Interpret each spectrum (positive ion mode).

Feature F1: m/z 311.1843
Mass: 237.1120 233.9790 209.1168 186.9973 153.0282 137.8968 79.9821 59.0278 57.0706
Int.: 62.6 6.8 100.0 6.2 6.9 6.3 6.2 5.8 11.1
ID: Tentative composition C17H27O5+. This spectrum alone may not be enough to confirm it. Estimated probability 0.57. tR 5.2 min.

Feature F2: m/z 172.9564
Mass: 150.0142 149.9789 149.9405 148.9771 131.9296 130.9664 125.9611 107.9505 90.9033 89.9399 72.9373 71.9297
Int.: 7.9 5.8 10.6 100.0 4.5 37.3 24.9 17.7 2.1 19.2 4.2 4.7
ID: Likely inorganic or metal-containing ion. Estimated probability 0.80. tR 5.6 min.

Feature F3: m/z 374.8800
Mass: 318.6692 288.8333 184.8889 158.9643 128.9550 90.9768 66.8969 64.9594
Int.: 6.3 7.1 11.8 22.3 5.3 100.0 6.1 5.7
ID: Likely inorganic or metal-containing ion. Estimated probability 0.80. tR 8.8 min.

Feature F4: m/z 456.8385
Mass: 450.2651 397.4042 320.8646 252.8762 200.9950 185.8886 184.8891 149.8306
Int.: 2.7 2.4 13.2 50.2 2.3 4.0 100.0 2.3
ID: Likely inorganic or metal-containing ion. Estimated probability 0.80. tR 9.2 min.

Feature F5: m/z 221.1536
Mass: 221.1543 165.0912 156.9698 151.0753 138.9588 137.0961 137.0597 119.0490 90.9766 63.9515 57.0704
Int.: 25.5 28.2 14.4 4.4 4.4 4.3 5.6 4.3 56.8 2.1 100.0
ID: Mass differences fit C4H8 to 165.0912. Fragment formulas: 165.0912 C10H13O2+, 151.0753 C9H11O2+, 137.0597 C8H9O2+, 57.0704 C4H9+. [M+H]+ of C14H20O2, probably 2,6-Di-tert-butyl-1,4-benzoquinone, CC(C)(C)C1=CC(=O)C=C(C(C)(C)C)C1=O. Estimated probability 0.79. tR 6.1 min.
Structure candidates for C14H20O2 [M+H]+, most likely first: 2,6-Di-tert-butyl-1,4-benzoquinone, CC(C)(C)C1=CC(=O)C=C(C(C)(C)C)C1=O, p=0.79; CC(C)(C)C1=CC(=O)C(C(C)(C)C)=CC1=O, p=0.08; other, p=0.13

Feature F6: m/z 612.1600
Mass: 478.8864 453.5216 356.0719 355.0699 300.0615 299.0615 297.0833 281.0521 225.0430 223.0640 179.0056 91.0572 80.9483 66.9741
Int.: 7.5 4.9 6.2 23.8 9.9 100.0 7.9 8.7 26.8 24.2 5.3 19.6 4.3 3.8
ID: Likely siloxane background ion. Estimated probability 0.95. tR 9.5 min.

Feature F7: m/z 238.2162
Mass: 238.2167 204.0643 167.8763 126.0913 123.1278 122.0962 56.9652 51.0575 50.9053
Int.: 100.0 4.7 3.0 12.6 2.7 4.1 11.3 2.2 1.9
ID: Fragment formulas: 126.0913 C7H12NO+, 122.0962 C8H12N+. Tentative composition C15H28NO+. tR 5.5 min.

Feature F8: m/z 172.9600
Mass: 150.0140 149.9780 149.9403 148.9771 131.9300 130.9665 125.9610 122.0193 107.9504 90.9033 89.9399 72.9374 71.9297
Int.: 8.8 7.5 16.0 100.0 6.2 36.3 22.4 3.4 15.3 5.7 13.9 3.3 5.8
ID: Likely inorganic or metal-containing ion. Estimated probability 0.80. tR 5.0 min.

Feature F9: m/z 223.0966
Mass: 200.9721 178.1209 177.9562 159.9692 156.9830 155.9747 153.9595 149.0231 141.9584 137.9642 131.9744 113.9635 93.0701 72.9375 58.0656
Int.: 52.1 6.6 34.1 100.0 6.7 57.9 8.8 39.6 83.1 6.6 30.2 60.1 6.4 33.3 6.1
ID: Peaks explained: 149.0231 C8H5O3+, 93.0701 C7H9+. Ion C12H15O4+, likely [M+H]+ of C12H14O4; structure open. Much of the strong signal is not assigned to this ion. tR 5.0 min.

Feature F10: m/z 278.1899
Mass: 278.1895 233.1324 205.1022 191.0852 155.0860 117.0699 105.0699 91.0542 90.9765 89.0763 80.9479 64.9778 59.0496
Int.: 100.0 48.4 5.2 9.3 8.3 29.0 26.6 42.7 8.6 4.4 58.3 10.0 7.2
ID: Mass differences fit C2H7N to 233.1324. Fragment formulas: 233.1324 C18H17+, 117.0699 C9H9+, 91.0542 C7H7+. Composition C20H24N+; not identified further. Likely class: Dibenzocycloheptenes. Estimated probability 1.00. tR 6.2 min.

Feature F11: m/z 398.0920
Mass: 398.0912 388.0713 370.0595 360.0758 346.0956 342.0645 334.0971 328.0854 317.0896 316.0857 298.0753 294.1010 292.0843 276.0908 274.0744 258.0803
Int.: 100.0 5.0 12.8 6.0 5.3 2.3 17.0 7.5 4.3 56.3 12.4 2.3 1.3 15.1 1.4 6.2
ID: Mass differences fit C2H4 to 370.0595. No formula scored well. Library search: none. tR 5.3 min.

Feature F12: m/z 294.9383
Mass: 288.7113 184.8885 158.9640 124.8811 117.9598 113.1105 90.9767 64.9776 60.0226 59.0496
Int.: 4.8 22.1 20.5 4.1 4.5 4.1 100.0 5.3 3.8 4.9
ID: Likely inorganic or metal-containing ion. Estimated probability 0.80. tR 7.5 min.

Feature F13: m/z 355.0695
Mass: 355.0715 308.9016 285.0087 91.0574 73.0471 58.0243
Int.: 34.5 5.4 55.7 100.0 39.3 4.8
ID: Likely siloxane background ion. Estimated probability 0.95. tR 5.5 min.

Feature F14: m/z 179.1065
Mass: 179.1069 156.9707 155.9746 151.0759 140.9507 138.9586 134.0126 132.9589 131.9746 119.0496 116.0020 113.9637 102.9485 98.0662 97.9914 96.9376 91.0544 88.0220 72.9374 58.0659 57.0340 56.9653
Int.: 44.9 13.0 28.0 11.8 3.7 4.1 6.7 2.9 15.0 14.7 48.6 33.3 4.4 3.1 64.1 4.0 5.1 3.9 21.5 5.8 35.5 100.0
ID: Mass differences fit C2H4 to 151.0759. Composition C11H15O2+; not identified further. A better scan would help confirm this. Much of the strong signal is not assigned to this ion. tR 5.1 min.

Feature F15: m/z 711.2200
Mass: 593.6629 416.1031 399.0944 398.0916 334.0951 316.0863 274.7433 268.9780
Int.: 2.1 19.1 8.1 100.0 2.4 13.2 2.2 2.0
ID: Candidate ion formulas, none certain: C26H39N4O19+ (score 0.12, explains 77%). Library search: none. tR 5.4 min.

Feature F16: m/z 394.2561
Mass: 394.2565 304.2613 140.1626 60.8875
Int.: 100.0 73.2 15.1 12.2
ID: Tentative composition C20H37NNaO5+. Estimated probability 0.52. tR 6.5 min.

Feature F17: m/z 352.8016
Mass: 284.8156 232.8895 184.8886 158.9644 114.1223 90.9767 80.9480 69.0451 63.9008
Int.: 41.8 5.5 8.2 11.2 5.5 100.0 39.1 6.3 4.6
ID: Likely inorganic or metal-containing ion. Estimated probability 0.80. tR 9.3 min.

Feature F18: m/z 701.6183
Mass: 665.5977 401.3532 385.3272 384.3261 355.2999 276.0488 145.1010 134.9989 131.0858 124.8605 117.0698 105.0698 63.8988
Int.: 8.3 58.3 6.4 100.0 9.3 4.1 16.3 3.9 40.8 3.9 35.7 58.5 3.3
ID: Fragments: 401.3532 C26H45N2O+, 384.3261 C26H42NO+, 145.1010 C11H13+, 131.0858 C10H11+, 117.0698 C9H9+, 105.0698 C8H9+. [M+H]+ of C44H80N2O4; a weak lead is CCCCCCC(O)CCCCCCCCCCC(=O)NCc1cccc(CNC(=O)CCCCCCCCCCC(O)CCCCCC)c1 or something close to it. Likely class: Fatty Acyls. Estimated probability 0.52. tR 8.9 min.
Structure candidates for C44H80N2O4 [M+H]+, most likely first: CCCCCCC(O)CCCCCCCCCCC(=O)NCc1cccc(CNC(=O)CCCCCCCCCCC(O)CCCCCC)c1, p=0.52; other, p=0.48

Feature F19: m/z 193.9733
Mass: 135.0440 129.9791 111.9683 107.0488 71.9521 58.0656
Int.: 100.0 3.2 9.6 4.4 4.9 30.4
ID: Likely inorganic or metal-containing ion. A better scan would help confirm this. Estimated probability 0.76. tR 5.5 min.

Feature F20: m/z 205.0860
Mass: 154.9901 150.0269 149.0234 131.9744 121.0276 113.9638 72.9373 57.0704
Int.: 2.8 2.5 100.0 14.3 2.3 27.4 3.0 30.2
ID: Mass differences fit C4H8 to 149.0234. Peaks explained: 149.0234 C8H5O3+, 57.0704 C4H9+. [M+H-H2O]+ of C12H14O4, probably Monobutyl phthalate, CCCCOC(=O)c1ccccc1C(=O)O. Estimated probability 0.73. tR 6.7 min.
Structure candidates for C12H14O4 [M+H-H2O]+, most likely first: Monobutyl phthalate, CCCCOC(=O)c1ccccc1C(=O)O, p=0.73; other, p=0.27

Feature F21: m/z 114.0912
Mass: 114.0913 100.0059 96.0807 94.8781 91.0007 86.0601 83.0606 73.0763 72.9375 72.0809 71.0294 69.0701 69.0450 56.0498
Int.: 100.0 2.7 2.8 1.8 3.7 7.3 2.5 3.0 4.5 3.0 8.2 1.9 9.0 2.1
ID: Mass differences fit H2O to 96.0807, C2H4 to 86.0601, C2H2O to 72.0809, CH3NO to 69.0701. Peaks explained: 96.0807 C6H10N+, 86.0601 C4H8NO+, 72.0809 C4H10N+, 69.0701 C5H9+, 56.0498 C3H6N+. Ion C6H12NO+, likely [M+H]+ of C6H11NO; structure open. tR 8.9 min.

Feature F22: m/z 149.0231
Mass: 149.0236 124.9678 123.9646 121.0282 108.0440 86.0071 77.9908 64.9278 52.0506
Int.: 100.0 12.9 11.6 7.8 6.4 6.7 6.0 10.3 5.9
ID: Mass differences fit CO to 121.0282. Tentative composition C8H5O3+. tR 7.8 min.

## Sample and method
MS platform: Q Exactive
Preparation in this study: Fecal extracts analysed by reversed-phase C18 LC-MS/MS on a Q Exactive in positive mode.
Sample: run type: standard
Title: ONR Primary - Rat - fecal
